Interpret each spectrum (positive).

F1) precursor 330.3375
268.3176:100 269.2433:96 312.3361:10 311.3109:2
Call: Composition C20H44NO2+; not identified further. A better scan would help confirm this. Much of the strong signal is not assigned to this ion. RT 492 s.

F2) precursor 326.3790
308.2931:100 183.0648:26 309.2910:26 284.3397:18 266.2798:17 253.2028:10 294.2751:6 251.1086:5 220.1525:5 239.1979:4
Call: Best ion formula, uncertain: C22H48N+. A better scan would help confirm this. Much of the strong signal is not assigned to this ion. RT 495 s.

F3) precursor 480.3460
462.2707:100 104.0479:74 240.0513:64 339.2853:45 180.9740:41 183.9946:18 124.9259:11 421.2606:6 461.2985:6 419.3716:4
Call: Best ion formula, uncertain: C24H51NO6P+. A better scan would help confirm this. RT 497 s.

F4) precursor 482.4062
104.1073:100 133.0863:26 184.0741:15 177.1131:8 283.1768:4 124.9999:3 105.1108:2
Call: Best ion formula, uncertain: C25H56NO7+. RT 499 s.
Assigned peaks: m/z 283.1768 C12H27O7+

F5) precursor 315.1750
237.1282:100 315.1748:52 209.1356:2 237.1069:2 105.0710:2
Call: Ion C23H23O+, likely [M+H]+ of C23H22O; structure open. RT 500 s.
Assigned peaks: m/z 237.1282 C17H17O+ (C6H6 lost) | m/z 315.1748 C23H23O+ precursor

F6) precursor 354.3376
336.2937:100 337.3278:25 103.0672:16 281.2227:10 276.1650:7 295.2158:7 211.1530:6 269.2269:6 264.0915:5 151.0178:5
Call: Best ion formula, uncertain: C22H44NO2+. Much of the strong signal is not assigned to this ion. RT 503 s.

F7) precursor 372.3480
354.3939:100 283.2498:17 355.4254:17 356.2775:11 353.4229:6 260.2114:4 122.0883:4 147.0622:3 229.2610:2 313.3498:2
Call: Best ion formula, uncertain: C22H46NO3+. Much of the strong signal is not assigned to this ion. RT 505 s.

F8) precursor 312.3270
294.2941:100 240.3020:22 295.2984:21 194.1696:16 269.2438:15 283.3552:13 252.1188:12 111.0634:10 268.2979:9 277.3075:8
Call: Best ion formula, uncertain: C20H42NO+. RT 505 s.

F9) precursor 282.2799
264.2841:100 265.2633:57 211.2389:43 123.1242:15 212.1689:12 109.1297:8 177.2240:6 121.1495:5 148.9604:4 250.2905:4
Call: Best ion formula, uncertain: C18H36NO+. Much of the strong signal is not assigned to this ion. RT 507 s.

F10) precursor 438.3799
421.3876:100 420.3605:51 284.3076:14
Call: Best ion formula, uncertain: C23H52NO6+. A better scan would help confirm this. Much of the strong signal is not assigned to this ion. RT 508 s.

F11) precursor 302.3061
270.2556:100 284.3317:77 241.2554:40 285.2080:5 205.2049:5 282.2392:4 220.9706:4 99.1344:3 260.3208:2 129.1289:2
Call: Best ion formula, uncertain: C18H40NO2+. Much of the strong signal is not assigned to this ion. RT 508 s.

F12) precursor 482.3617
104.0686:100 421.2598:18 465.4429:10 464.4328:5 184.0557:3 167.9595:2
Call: Composition C24H53NO6P+; not identified further. A better scan would help confirm this. RT 509 s.

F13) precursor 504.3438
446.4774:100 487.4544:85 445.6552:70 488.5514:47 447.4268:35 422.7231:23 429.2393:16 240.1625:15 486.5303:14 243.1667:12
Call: Best ion formula, uncertain: C24H52NNaO6P+. A better scan would help confirm this. Much of the strong signal is not assigned to this ion. RT 511 s.

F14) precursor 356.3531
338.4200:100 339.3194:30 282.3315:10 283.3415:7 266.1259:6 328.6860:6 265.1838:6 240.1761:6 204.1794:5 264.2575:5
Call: Best ion formula, uncertain: C22H46NO2+. Much of the strong signal is not assigned to this ion. RT 512 s.

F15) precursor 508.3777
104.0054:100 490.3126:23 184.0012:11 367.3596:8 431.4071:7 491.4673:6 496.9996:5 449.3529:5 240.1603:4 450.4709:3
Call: Best ion formula, uncertain: C26H55NO6P+. Much of the strong signal is not assigned to this ion. RT 515 s.

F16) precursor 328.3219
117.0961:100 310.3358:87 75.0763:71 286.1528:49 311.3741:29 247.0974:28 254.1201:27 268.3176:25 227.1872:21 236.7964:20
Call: Best ion formula, uncertain: C20H42NO2+. Much of the strong signal is not assigned to this ion. RT 517 s.

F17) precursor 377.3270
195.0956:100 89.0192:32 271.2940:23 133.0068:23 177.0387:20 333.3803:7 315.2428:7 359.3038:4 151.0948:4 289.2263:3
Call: Composition C21H45O5+; not identified further. A better scan would help confirm this. Much of the strong signal is not assigned to this ion. RT 520 s.

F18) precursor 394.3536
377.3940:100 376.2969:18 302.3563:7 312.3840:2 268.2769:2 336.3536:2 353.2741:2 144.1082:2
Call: Best ion formula, uncertain: C21H48NO5+. A better scan would help confirm this. Much of the strong signal is not assigned to this ion. RT 520 s.

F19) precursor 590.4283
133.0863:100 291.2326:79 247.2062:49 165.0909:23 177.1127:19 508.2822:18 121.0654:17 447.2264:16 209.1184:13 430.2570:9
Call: [M+NH4]+ of C31H56O9; a weak lead is CCCCCCCCCc1ccc(OCCOCCOCCOCCOCCOCCOCCOCCO)cc1 or something close to it. RT 530 s.
Assigned peaks: m/z 121.0654 C8H9O+ | m/z 165.0909 C10H13O2+ | m/z 209.1184 C12H17O3+ | m/z 247.2062 C17H27O+ | m/z 291.2326 C19H31O2+
Chance of each structure for C31H56O9 [M+NH4]+: CCCCCCCCCc1ccc(OCCOCCOCCOCCOCCOCCOCCOCCO)cc1 (0.33) | CCC(C)CCC(CC)c1ccc(OCCOCCOCCOCCOCCOCCOCCOCCO)cc1 (0.04) | CCCCCCC(C)(C)c1ccc(OCCOCCOCCOCCOCCOCCOCCOCCO)cc1 (0.04) | CCCCC(CCCC)c1ccc(OCCOCCOCCOCCOCCOCCOCCOCCO)cc1 (0.03) | something else (0.56)

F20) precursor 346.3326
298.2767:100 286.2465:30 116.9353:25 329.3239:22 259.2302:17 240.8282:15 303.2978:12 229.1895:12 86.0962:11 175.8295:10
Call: Best ion formula, uncertain: C20H44NO3+. Much of the strong signal is not assigned to this ion. RT 531 s.

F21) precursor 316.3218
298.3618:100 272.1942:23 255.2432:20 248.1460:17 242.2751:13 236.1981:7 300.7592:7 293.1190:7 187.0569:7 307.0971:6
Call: Best ion formula, uncertain: C19H42NO2+. Much of the strong signal is not assigned to this ion. RT 535 s.

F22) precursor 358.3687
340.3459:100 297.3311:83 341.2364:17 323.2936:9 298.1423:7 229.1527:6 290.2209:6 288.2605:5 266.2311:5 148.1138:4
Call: Best ion formula, uncertain: C22H48NO2+. RT 540 s.

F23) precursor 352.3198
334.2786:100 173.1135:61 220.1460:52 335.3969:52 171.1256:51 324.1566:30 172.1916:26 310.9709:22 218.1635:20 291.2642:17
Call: Best ion formula, uncertain: C20H43NNaO2+. Another ion of the same compound would help confirm this. Much of the strong signal is not assigned to this ion. RT 541 s.

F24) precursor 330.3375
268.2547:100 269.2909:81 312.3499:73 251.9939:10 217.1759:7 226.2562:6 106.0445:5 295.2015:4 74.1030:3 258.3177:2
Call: Best ion formula, uncertain: C20H44NO2+. Much of the strong signal is not assigned to this ion. RT 542 s.

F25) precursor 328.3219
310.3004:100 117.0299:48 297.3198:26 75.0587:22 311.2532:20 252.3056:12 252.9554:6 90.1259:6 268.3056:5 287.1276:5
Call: Best ion formula, uncertain: C20H42NO2+. Much of the strong signal is not assigned to this ion. RT 544 s.

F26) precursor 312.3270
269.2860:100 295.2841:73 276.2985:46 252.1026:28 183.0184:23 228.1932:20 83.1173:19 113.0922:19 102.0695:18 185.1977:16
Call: Best ion formula, uncertain: C20H42NO+. Much of the strong signal is not assigned to this ion. RT 545 s.

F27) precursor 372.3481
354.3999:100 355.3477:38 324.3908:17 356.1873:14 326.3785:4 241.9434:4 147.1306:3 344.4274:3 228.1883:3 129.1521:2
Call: Best ion formula, uncertain: C22H46NO3+. Much of the strong signal is not assigned to this ion. RT 546 s.

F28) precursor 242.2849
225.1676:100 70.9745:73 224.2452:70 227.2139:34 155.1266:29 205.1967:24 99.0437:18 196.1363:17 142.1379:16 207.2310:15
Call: Composition C16H36N+; not identified further. Much of the strong signal is not assigned to this ion. RT 547 s.

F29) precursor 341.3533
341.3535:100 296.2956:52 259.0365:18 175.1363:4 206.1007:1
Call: [M+H]+ of C21H44N2O; a weak lead is N-[3-(dimethylamino)propyl]hexadecanamide, CCCCCCCCCCCCCCCC(=O)NCCCN(C)C or something close to it. Class: Fatty Acyls. RT 549 s.
Assigned peaks: m/z 296.2956 C19H38NO+ (C2H7N lost) | m/z 341.3535 C21H45N2O+ precursor
Chance of each structure for C21H44N2O [M+H]+: N-[3-(dimethylamino)propyl]hexadecanamide, CCCCCCCCCCCCCCCC(=O)NCCCN(C)C (0.52) | something else (0.48)

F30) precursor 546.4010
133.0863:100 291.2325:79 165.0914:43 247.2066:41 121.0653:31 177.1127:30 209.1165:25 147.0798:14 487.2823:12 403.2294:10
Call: [M+NH4]+ of C29H52O8; a weak lead is CCCCCCCCCc1ccc(OCCOCCOCCOCCOCCOCCOCCO)cc1 or something close to it. RT 550 s.
Assigned peaks: m/z 121.0653 C8H9O+ | m/z 165.0914 C10H13O2+ | m/z 247.2066 C17H27O+ | m/z 291.2325 C19H31O2+
Chance of each structure for C29H52O8 [M+NH4]+: CCCCCCCCCc1ccc(OCCOCCOCCOCCOCCOCCOCCO)cc1 (0.21) | CCCCCCC(C)(C)c1ccc(OCCOCCOCCOCCOCCOCCOCCO)cc1 (0.17) | something else (0.62)

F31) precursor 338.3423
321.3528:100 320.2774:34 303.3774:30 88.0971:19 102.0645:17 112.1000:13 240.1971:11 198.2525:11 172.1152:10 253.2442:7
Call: Best ion formula, uncertain: C22H44NO+. A better scan would help confirm this. Much of the strong signal is not assigned to this ion. RT 551 s.

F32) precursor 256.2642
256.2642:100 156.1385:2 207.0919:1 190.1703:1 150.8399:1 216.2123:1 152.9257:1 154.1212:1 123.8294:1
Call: Ion C16H34NO+, likely [M+H]+ of C16H33NO; structure open. RT 551 s.

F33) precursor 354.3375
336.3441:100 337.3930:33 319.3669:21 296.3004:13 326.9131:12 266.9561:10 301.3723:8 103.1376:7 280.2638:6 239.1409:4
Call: Best ion formula, uncertain: C22H44NO2+. A better scan would help confirm this. Much of the strong signal is not assigned to this ion. RT 554 s.

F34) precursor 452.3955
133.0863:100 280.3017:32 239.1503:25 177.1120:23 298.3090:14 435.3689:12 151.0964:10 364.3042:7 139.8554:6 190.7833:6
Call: [M+NH4]+ of C24H50O6; a weak lead is CCCCCCCCCCCCCCOCCOCCOCCOCCOCCO or something close to it. Class: Organooxygen compounds. RT 557 s.
Assigned peaks: m/z 151.0964 C6H15O4+ | m/z 239.1503 C10H23O6+ | m/z 435.3689 C24H51O6+ (NH3 lost)
Chance of each structure for C24H50O6 [M+NH4]+: CCCCCCCCCCCCCCOCCOCCOCCOCCOCCO (0.68) | something else (0.32)

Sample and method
Source: Homo sapiens
MS platform: LTQ Orbitrap Velos
Run details: treatment: viral protein N plasmid; time: 48 h; material: cells; strain: HEK293T
Study: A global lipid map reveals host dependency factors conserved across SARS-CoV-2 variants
